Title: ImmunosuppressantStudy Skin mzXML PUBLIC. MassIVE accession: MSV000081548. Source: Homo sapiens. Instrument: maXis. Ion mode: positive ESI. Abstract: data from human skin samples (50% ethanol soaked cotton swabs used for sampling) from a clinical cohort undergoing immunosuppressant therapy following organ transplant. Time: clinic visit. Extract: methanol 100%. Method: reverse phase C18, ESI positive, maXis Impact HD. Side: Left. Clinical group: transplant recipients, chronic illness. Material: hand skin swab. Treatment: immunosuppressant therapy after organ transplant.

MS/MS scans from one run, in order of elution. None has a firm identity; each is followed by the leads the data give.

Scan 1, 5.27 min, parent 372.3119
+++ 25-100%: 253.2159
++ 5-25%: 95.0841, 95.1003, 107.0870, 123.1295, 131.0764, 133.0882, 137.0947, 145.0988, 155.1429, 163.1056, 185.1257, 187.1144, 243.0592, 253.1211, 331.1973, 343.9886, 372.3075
Best ion formula, uncertain: C21H42NO4+.
Assigned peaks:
372.3075 precursor
253.2159 C16H29O2+
155.1429 C10H19O+

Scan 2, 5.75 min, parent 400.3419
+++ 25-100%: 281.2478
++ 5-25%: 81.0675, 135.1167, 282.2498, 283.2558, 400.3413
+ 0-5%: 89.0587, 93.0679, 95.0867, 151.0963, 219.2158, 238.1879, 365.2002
Ion formula C23H46NO4+; adduct and structure open. This scan alone may not settle the call.
Assigned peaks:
400.3413 precursor
281.2478 C18H33O2+
135.1167 C10H15+

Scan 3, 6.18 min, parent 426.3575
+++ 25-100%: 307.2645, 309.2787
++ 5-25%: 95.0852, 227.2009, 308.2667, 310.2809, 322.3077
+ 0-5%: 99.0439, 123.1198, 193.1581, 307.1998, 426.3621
Best ion formula, uncertain: C25H48NO4+.
Assigned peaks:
426.3621 precursor
309.2787 C20H37O2+
307.2645 C20H35O2+
227.2009 C14H27O2+
99.0439 C5H7O2+
95.0852 C7H11+
